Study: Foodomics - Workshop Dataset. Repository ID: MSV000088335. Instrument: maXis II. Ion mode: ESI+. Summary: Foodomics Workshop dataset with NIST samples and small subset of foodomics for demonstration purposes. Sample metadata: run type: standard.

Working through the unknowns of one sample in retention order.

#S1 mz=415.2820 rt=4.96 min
{"ms2": [[71.0859,7,"C5H11+"],[81.0701,6,"C6H9+"],[83.0859,3,"C6H11+"],[91.8881,4],[95.0857,5,"C7H11+"],[105.0702,3,"C8H9+"],[107.0858,8,"C8H11+"],[109.1014,5,"C8H13+"],[111.0443,6,"C6H7O2+"],[119.0859,73,"C9H11+"],[120.0892,6],[121.1018,3,"C9H13+"],[123.1172,4,"C9H15+"],[129.0551,9,"C6H9O3+"],[133.1018,4,"C10H13+"],[135.0809,6,"C9H11O+"],[135.1171,4,"C10H15+"],[145.1017,6,"C11H13+"],[147.0656,4,"C6H11O4+"],[147.1176,5,"C11H15+"],[159.1172,6,"C12H15+"],[163.1483,3,"C12H19+"],[215.1801,13,"C16H23+"],[255.2110,4,"C19H27+"],[299.2368,3,"C21H31O+"],[397.3105,19],[398.3139,6],[415.2821,100,"C24H40NaO4+ precursor"]]}
Call: Ion formula probably C24H40NaO4+. (p = 0.76).
Possible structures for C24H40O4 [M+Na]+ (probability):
  Deoxycholic acid, CC(CCC(=O)O)C1CCC2C3CCC4CC(O)CCC4(C)C3CC(O)C12C (10%)
  ChenoDeoxyCholic acid, CC(CCC(=O)O)C1CCC2C3C(O)CC4CC(O)CCC4(C)C3CCC12C (10%)
  Hyodeoxycholic acid, CC(CCC(=O)O)C1CCC2C3CC(O)C4CC(O)CCC4(C)C3CCC12C (5%)
  CC(CCC(=O)O)C1CCC2C3CCC4CC(O)CCC4(C)C3C(O)CC12C (4%)
  Isodeoxycholic acid, CC(CCC(=O)O)C1CCC2C3C(O)CC4CCCCC4(C)C3CC(O)C12C (3%)
  not listed (68%)

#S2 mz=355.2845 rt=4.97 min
{"ms2": [[67.0547,37,"C5H7+"],[71.0860,100,"C5H11+"],[79.0545,20,"C6H7+"],[81.0702,63,"C6H9+"],[83.0858,18,"C6H11+"],[93.0701,31,"C7H9+"],[95.0857,63,"C7H11+"],[99.0807,79,"C6H11O+"],[103.0756,17,"C5H11O2+"],[105.0702,26,"C8H9+"],[107.0858,40,"C8H11+"],[109.1015,43,"C8H13+"],[119.0859,27,"C9H11+"],[121.1016,40,"C9H13+"],[127.1122,19,"C8H15O+"],[131.0861,19,"C10H11+"],[133.1017,41,"C10H13+"],[135.1174,37,"C10H15+"],[145.1017,26,"C11H13+"],[147.1173,27,"C11H15+"],[149.1329,20,"C11H17+"],[159.1172,19,"C12H15+"],[161.1328,31,"C12H17+"],[163.1483,18,"C12H19+"],[175.1486,19,"C13H19+"],[187.1488,23,"C14H19+"],[213.1645,17],[337.2533,57]]}
Call: Tentatively the lipid MG 18:2 (C21H38O4, [M+H]+). (p = 0.56)

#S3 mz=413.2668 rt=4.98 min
{"ms2": [[59.0609,4],[64.9779,3],[67.0547,2,"C5H7+"],[83.0858,1,"C6H11+"],[91.8878,2],[93.0700,1,"C7H9+"],[95.0856,2,"C7H11+"],[96.0041,1],[97.1013,1,"C7H13+"],[98.9844,4],[107.0860,2,"C8H11+"],[109.1017,1,"C8H13+"],[116.9694,1],[119.0859,17,"C9H11+"],[123.0809,1,"C8H11O+"],[135.0811,1,"C9H11O+"],[145.1018,1,"C11H13+"],[159.1172,2,"C12H15+"],[171.0138,1],[171.1174,1,"C13H15+"],[173.0215,1,"C8H6NaO3+"],[173.1328,1,"C13H17+"],[185.1335,1,"C14H17+"],[215.1791,1,"C16H23+"],[235.7815,1],[395.8628,1],[397.3104,4],[413.2668,100,"C24H38NaO4+ precursor"]]}
Call: [M+Na]+ of C24H38O4; a weak lead is 7alpha-hydroxy-3-oxo-5beta-cholan-24-oate, CC(CCC(=O)O)C1CCC2C3C(O)CC4CC(=O)CCC4(C)C3CCC12C or something close to it. (p = 0.58).
Possible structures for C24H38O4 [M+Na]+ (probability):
  7alpha-hydroxy-3-oxo-5beta-cholan-24-oate, CC(CCC(=O)O)C1CCC2C3C(O)CC4CC(=O)CCC4(C)C3CCC12C (40%)
  12alpha-hydroxy-3-oxo-5beta-cholan-24-oate, CC(CCC(=O)O)C1CCC2C3CCC4CC(=O)CCC4(C)C3CC(O)C12C (7%)
  CC(CCC(=O)O)C1CCC2C3CC(=O)C4CC(O)CCC4(C)C3CCC12C (6%)
  not listed (47%)

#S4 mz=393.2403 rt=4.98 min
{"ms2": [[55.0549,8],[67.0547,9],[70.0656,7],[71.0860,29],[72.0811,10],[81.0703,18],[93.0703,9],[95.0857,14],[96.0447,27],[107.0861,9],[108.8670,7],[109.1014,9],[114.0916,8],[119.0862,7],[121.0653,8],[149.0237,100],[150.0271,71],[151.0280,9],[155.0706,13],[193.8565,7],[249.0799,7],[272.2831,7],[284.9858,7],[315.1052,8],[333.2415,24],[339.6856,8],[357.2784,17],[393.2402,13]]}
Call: Ion formula probably C21H38KO4+. Another ion of the same compound would help confirm this.

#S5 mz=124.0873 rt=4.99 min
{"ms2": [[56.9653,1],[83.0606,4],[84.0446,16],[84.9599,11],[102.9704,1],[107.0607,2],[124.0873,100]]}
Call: Ion formula probably C6H10N3+.

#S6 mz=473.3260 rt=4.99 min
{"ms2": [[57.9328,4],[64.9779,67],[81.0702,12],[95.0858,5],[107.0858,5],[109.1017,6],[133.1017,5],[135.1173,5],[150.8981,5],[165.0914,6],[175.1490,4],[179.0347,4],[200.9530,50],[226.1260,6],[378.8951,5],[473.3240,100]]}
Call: Ion formula probably C27H46NaO5+. Another ion of the same compound would help confirm this. Much of the strong signal is not assigned to this ion.

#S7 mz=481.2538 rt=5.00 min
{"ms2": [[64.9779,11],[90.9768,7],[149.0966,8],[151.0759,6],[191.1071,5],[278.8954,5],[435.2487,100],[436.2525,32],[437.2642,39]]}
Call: Precursor loses CO2 to 437.2642, CH2O2 to 435.2487. Small ions: 151.0759 C9H11O2+, 149.0966 C10H13O+.

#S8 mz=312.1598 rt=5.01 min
{"ms2": [[69.0703,14,"C5H9+"],[84.0810,8,"C5H10N+ tetrahydropyridinium (piperidine type)"],[86.0966,13,"C5H12N+"],[112.0760,54,"C6H10NO+"],[131.0496,8,"C9H7O+"],[141.0704,18,"C11H9+"],[161.0599,6,"C10H9O2+"],[164.1074,5,"C10H14NO+"],[169.0651,47,"C12H9O+"],[170.0685,6],[187.0759,8,"C12H11O2+"],[197.0604,18,"C13H9O2+"],[199.0760,19,"C13H11O2+"],[227.0706,100,"C14H11O3+"],[228.0739,19],[229.0863,4,"C14H13O3+"],[312.1598,25,"C19H22NO3+ precursor"]]}
Call: [M+H]+ of C19H21NO3, probably Piperettine, O=C(C=CC=CC=Cc1ccc2c(c1)OCO2)N1CCCCC1. Class: Benzodioxoles. (p = 0.72).
Possible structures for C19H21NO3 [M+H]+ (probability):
  Piperettine, O=C(C=CC=CC=Cc1ccc2c(c1)OCO2)N1CCCCC1 (72%)
  not listed (28%)

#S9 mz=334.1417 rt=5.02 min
{"ms2": [[55.0548,11,"C4H7+"],[57.0704,16,"C4H9+"],[67.0546,12,"C5H7+"],[69.0703,22,"C5H9+"],[71.0859,16,"C5H11+"],[81.0702,27,"C6H9+"],[83.0858,40,"C6H11+"],[93.0701,9,"C7H9+"],[95.0857,31,"C7H11+"],[97.0650,10,"C6H9O+"],[97.1014,45,"C7H13+"],[107.0858,13,"C8H11+"],[109.1015,20,"C8H13+"],[111.1171,16,"C8H15+"],[119.0859,15,"C9H11+"],[123.1172,9,"C9H15+"],[133.1016,13,"C10H13+"],[135.1174,11,"C10H15+"],[147.1172,9,"C11H15+"],[149.0601,15,"C9H9O2+"],[150.0632,16],[151.1122,11,"C10H15O+"],[161.1328,10,"C12H17+"],[245.2270,21],[263.2377,24],[281.2481,26],[299.2585,22],[334.1419,100,"C19H21NNaO3+ precursor"]]}
Call: Tentatively Piperettine, O=C(C=CC=CC=Cc1ccc2c(c1)OCO2)N1CCCCC1 (C19H21NO3, [M+Na]+). Class: Benzodioxoles. Another ion of the same compound would help confirm this. (p = 0.67)

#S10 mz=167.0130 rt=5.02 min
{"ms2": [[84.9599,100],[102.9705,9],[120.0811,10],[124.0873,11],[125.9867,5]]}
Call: Probably not a sample metabolite as such: calcium adduct ion, CaC5H7N2O2+. (p = 0.86)

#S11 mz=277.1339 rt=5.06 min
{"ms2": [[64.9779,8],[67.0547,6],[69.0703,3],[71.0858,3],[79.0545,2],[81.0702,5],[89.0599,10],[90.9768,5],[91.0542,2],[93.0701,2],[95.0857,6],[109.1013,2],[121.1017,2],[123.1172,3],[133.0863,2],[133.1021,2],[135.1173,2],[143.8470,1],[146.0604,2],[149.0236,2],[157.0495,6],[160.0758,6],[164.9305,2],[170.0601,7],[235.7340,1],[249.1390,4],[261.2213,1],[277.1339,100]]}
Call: Precursor loses CO to 249.1390. Small ions: 135.1173 C10H15+, 133.1021 C10H13+, 123.1172 C9H15+, 121.1017 C9H13+, 109.1013 C8H13+, 95.0857 C7H11+, 93.0701 C7H9+, 91.0542 C7H7+, 81.0702 C6H9+, 79.0545 C6H7+, 71.0858 C5H11+, 69.0703 C5H9+, 67.0547 C5H7+.

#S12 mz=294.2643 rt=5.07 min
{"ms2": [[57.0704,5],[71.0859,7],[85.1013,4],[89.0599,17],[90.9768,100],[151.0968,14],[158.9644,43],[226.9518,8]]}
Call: Likely formula C15H32O4 ([M+NH4]+, ion C15H36NO4+). Much of the strong signal is not assigned to this ion.

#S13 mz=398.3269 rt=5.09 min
{"ms2": [[57.0704,5,"C4H9+"],[67.0547,6,"C5H7+"],[69.0452,6],[71.0859,29,"C5H11+"],[79.0546,6,"C6H7+"],[81.0337,13,"C5H5O+"],[81.0701,14,"C6H9+"],[93.0700,9,"C7H9+"],[95.0857,6,"C7H11+"],[99.0806,24,"C6H11O+"],[101.0600,8,"C5H9O2+"],[109.1014,7,"C8H13+"],[111.0444,7,"C6H7O2+"],[121.1016,9,"C9H13+"],[127.1123,7,"C8H15O+"],[129.0550,6,"C6H9O3+"],[133.1016,7,"C10H13+"],[145.0612,11],[149.1328,6,"C11H17+"],[153.1277,6,"C10H17O+"],[159.1172,5,"C12H15+"],[161.1327,5,"C12H17+"],[185.1335,5,"C14H17+"],[203.1437,11,"C14H19O+"],[317.2481,100,"C21H33O2+"],[318.2516,30],[379.3146,6],[380.3178,7,"C23H42NO3+"]]}
Call: Likely formula C23H40O4 ([M+NH4]+, ion C23H44NO4+). (p = 0.85)

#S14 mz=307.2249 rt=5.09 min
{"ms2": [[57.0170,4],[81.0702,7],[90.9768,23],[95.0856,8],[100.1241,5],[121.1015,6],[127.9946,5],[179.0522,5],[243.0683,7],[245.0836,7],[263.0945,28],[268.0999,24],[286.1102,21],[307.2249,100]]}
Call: Small ions: 95.0856 C7H11+, 81.0702 C6H9+.

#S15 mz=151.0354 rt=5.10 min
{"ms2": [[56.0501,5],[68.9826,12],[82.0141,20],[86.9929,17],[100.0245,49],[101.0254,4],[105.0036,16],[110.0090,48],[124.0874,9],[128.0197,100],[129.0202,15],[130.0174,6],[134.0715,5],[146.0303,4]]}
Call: Probably not a sample metabolite as such: magnesium adduct ion, MgC5H7N2O2+. (p = 0.79)

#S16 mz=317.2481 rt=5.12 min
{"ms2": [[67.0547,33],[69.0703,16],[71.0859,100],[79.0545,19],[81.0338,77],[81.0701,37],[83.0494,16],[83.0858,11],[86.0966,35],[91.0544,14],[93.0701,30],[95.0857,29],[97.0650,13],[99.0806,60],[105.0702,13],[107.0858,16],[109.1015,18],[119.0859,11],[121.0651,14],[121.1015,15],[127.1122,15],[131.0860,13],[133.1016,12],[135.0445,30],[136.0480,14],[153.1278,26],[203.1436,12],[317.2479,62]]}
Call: Small ions: 153.1278 C10H17O+, 133.1016 C10H13+, 131.0860 C10H11+, 127.1122 C8H15O+, 121.1015 C9H13+, 121.0651 C8H9O+, 119.0859 C9H11+, 109.1015 C8H13+, 107.0858 C8H11+, 105.0702 C8H9+, 99.0806 C6H11O+, 97.0650 C6H9O+, 95.0857 C7H11+, 93.0701 C7H9+, 91.0544 C7H7+, 86.0966 C5H12N+, 83.0858 C6H11+, 83.0494 C5H7O+, 81.0701 C6H9+, 81.0338 C5H5O+, 79.0545 C6H7+, 71.0859 C5H11+, 69.0703 C5H9+, 67.0547 C5H7+.

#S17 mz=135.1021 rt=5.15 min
{"ms2": [[71.0295,7],[71.0689,6],[72.9305,7],[73.0652,100,"C4H9O+"],[89.0598,14,"C4H9O2+"],[91.0544,46],[91.8871,10],[93.0699,8],[102.8703,7],[107.0858,9],[127.8724,6]]}
Call: [M+H]+ of C6H14O3; a weak lead is 2-(2-Ethoxyethoxy)ethanol, CCOCCOCCO or something close to it. Class: Organooxygen compounds. (p = 0.52).
Possible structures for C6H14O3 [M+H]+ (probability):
  2-(2-Ethoxyethoxy)ethanol, CCOCCOCCO (48%)
  not listed (52%)

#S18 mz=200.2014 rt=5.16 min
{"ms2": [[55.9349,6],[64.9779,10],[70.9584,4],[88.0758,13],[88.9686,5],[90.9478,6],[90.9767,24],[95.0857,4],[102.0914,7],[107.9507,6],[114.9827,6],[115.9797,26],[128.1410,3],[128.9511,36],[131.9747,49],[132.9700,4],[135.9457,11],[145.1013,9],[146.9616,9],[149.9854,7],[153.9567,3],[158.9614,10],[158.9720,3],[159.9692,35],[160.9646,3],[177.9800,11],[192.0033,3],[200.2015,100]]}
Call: Likely inorganic or metal-containing ion. (p = 0.80)

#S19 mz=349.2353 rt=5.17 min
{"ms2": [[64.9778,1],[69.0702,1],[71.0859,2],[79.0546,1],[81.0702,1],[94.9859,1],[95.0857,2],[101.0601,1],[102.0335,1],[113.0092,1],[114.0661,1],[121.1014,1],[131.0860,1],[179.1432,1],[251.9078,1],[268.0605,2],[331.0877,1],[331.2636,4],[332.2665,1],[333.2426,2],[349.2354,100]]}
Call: Ion formula probably C19H34NaO4+. Another ion of the same compound would help confirm this.
